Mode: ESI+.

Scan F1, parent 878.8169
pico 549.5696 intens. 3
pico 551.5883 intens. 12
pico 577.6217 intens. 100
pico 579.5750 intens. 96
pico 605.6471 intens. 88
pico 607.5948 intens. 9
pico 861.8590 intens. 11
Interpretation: Tentative composition C55H108NO6+. tR 29.0 min.

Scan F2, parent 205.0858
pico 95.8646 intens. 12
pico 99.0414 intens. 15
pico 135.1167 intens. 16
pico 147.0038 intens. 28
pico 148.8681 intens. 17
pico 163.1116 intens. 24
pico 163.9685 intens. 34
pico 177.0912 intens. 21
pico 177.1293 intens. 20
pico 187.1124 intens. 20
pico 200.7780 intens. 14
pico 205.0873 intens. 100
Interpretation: Tentative composition C12H13O3+. A better scan would help confirm this. tR 29.2 min.

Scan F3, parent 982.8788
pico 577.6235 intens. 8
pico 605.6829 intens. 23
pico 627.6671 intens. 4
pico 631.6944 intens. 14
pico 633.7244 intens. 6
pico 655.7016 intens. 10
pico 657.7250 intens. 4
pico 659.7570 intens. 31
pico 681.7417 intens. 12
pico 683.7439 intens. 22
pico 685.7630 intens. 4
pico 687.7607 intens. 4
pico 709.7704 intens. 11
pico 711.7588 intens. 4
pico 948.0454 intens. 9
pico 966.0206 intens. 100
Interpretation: Tentative composition C63H116NO6+. tR 29.2 min.

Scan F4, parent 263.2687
pico 104.9922 intens. 11
pico 132.1385 intens. 100 [C7H18NO+]
Interpretation: Tentative composition C14H35N2O2+. tR 29.4 min.

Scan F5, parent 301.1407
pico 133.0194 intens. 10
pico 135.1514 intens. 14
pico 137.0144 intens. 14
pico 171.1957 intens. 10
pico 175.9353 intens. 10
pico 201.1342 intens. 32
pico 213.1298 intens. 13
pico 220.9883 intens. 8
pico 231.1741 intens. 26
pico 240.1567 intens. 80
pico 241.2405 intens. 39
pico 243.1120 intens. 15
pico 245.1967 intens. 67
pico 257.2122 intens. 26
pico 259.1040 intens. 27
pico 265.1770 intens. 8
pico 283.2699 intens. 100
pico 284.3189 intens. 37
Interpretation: Tentative composition C16H22NaO4+. A better scan would help confirm this. Much of the strong signal is not assigned to this ion. tR 29.4 min.

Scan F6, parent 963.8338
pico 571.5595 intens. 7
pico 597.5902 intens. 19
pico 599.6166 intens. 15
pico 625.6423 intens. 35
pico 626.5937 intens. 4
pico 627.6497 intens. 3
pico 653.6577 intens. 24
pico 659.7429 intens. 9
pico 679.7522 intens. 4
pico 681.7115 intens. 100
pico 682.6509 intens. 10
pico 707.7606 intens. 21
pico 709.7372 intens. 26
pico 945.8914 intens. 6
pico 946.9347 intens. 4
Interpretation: Tentative composition C61H112NaO6+. A better scan would help confirm this. tR 29.4 min.

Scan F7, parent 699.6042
pico 95.0853 intens. 3
pico 109.1010 intens. 3
pico 135.1170 intens. 4 [C10H15+]
pico 147.1171 intens. 7 [C11H15+]
pico 149.1326 intens. 4
pico 161.1326 intens. 7 [C12H17+]
pico 175.1483 intens. 3
pico 331.2613 intens. 100 [C20H36NaO2+]
pico 369.3520 intens. 18 [C27H45+]
pico 699.6053 intens. 79 [C47H80NaO2+ (precursor)]
Interpretation: Probably CE 20:2, C47H80O2, as [M+Na]+. tR 29.5 min.

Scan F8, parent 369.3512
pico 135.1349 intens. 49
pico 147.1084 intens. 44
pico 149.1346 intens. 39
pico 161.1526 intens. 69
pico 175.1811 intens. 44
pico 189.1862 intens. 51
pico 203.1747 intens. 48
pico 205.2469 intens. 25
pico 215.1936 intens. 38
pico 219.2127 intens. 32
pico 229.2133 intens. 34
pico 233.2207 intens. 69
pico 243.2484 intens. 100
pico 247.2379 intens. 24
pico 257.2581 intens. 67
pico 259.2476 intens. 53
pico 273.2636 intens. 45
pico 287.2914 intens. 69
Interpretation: Tentative composition C27H45+. A better scan would help confirm this. Much of the strong signal is not assigned to this ion. tR 29.5 min.

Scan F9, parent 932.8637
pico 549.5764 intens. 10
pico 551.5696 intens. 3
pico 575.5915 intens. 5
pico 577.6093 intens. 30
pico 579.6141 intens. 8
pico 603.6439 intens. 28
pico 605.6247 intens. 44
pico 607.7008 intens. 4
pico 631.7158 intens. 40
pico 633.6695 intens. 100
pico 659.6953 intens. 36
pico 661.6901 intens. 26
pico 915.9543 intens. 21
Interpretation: Tentative composition C59H114NO6+. tR 29.6 min.

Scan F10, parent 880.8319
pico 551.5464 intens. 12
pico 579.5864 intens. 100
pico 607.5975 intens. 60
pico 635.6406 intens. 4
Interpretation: The ion is C55H110NO6+. A better scan would help confirm this. Much of the strong signal is not assigned to this ion. tR 29.6 min.

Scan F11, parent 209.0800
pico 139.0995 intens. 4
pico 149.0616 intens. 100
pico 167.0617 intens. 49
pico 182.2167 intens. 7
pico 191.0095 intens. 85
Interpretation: Tentative composition C11H13O4+. A better scan would help confirm this. Much of the strong signal is not assigned to this ion. tR 29.6 min.

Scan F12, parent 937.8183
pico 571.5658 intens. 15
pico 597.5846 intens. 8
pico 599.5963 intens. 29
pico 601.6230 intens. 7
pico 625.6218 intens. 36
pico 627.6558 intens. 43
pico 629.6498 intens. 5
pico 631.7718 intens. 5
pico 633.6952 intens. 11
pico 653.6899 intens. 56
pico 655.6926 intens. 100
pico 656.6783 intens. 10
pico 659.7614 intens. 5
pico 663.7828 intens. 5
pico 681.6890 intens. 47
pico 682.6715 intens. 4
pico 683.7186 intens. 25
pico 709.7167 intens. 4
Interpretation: Tentative composition C59H110NaO6+. A better scan would help confirm this. tR 29.7 min.

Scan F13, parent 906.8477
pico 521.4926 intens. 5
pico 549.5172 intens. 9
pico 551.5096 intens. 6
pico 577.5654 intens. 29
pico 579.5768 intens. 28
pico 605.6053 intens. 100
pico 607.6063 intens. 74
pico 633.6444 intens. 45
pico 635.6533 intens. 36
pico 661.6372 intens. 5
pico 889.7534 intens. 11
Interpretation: Tentative composition C57H112NO6+. tR 29.8 min.

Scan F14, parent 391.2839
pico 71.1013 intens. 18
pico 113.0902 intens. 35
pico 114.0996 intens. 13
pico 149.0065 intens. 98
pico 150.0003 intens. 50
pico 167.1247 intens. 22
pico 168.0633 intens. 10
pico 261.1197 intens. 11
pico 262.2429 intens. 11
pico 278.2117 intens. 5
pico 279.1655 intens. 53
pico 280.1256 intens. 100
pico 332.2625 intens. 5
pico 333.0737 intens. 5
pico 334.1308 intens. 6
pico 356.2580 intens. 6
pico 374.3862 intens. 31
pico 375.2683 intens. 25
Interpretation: The ion is C24H39O4+. A better scan would help confirm this. Much of the strong signal is not assigned to this ion. tR 29.8 min.

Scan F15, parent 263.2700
pico 104.9923 intens. 22
pico 132.1385 intens. 100 [C7H18NO+]
Interpretation: Tentative composition C14H35N2O2+. tR 29.8 min.

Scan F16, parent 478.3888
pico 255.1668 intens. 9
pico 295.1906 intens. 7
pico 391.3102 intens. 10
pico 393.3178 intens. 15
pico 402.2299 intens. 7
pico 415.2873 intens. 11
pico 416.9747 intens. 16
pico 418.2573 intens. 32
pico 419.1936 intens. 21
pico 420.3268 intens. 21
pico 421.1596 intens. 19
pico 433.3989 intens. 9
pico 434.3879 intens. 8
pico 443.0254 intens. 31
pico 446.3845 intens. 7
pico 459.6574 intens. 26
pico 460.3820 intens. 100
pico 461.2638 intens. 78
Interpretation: Tentative composition C29H52NO4+. tR 29.8 min.

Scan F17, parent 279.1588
pico 149.0236 intens. 100 [C8H5O3+]
pico 279.1562 intens. 8 [C16H23O4+ (precursor)]
Interpretation: Likely formula C16H22O4 ([M+H]+, ion C16H23O4+). Likely class: Benzene and substituted derivatives. tR 29.9 min.
Candidates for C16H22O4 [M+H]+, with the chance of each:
  Diisobutyl phthalate, CC(C)COC(=O)c1ccccc1C(=O)OCC(C)C: 29%
  Dibutyl phthalate, CCCCOC(=O)c1ccccc1C(=O)OCCCC: 8%
  Octyl hydrogen phthalate, CCCCCCCCOC(=O)c1ccccc1C(=O)O: 7%
  something else: 56%

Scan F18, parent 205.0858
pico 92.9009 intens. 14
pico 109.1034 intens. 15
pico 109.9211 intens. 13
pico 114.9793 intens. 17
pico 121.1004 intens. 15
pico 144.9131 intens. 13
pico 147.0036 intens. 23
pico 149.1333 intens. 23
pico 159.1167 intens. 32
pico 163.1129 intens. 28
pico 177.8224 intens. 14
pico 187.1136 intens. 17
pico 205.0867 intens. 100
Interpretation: Tentative composition C12H13O3+. A better scan would help confirm this. tR 30.1 min.

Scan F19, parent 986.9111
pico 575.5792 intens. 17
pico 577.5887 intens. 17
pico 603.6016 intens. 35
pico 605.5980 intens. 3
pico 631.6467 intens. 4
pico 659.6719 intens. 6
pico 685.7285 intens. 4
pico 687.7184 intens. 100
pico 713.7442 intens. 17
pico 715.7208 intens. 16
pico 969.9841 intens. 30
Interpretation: Tentative composition C63H120NO6+. A better scan would help confirm this. tR 30.2 min.

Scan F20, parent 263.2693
pico 104.9923 intens. 22
pico 132.1386 intens. 100 [C7H18NO+]
Interpretation: Tentative composition C14H35N2O2+. tR 30.2 min.

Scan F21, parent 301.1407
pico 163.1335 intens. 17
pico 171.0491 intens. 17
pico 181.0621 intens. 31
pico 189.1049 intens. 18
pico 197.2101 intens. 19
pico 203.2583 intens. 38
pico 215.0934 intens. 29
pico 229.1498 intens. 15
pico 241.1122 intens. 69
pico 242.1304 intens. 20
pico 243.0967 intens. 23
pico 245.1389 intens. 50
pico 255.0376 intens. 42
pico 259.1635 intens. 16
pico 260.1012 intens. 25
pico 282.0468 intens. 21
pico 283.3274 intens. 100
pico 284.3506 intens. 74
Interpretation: The ion is C16H22NaO4+. This ion alone may not settle the call. tR 30.3 min.

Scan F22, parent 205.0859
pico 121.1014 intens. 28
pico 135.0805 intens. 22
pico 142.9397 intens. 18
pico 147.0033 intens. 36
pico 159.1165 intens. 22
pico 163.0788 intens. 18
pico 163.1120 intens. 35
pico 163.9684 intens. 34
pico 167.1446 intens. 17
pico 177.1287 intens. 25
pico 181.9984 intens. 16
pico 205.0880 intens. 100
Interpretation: Tentative composition C12H13O3+. A better scan would help confirm this. tR 30.5 min.

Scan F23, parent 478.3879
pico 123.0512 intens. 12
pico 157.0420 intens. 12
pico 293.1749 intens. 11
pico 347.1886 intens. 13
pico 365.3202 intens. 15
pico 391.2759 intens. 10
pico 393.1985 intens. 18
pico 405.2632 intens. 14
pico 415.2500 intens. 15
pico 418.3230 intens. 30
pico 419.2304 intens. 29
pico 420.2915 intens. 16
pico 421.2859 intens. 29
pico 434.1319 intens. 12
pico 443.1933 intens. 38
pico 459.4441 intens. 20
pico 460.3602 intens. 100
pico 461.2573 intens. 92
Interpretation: Tentative composition C29H52NO4+. A better scan would help confirm this. Much of the strong signal is not assigned to this ion. tR 30.6 min.

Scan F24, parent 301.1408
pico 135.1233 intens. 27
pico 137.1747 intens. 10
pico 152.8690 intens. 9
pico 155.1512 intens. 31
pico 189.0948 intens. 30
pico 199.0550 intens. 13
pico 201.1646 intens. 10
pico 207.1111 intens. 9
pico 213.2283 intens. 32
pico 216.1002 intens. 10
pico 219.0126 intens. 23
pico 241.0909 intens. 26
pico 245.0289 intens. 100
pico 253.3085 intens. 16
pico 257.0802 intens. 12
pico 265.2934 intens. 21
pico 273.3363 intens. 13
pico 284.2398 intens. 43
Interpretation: Tentative composition C16H22NaO4+. A better scan would help confirm this. tR 30.7 min.

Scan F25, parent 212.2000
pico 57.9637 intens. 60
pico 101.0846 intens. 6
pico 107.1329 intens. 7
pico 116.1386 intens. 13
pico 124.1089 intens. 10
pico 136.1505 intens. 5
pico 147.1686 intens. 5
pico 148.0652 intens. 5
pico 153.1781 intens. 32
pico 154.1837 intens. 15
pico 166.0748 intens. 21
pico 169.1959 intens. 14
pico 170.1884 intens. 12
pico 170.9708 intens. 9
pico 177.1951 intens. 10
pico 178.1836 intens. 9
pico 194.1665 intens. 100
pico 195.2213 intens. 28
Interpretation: Tentative composition C13H26NO+. A better scan would help confirm this. Much of the strong signal is not assigned to this ion. tR 30.8 min.

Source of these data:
Organism or sample type: Homo sapiens
MS platform: LTQ Orbitrap Velos
Study design: Human hepatocarcinoma cells (Huh7) were infected with Ebola virus or mock-treated and sampled over a 0-72 h time course for lipidomics. The design compares infected cells with time-matched mock controls.
Treatment: Ebola virus infection
Method: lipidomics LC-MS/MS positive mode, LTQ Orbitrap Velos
Time: 8 h
Material: hepatocarcinoma cell line cells
Extract: chloroform/methanol lipid phase (MPLEx)
Dataset: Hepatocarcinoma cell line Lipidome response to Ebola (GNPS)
Keywords: omics, lipidomics, Ebola
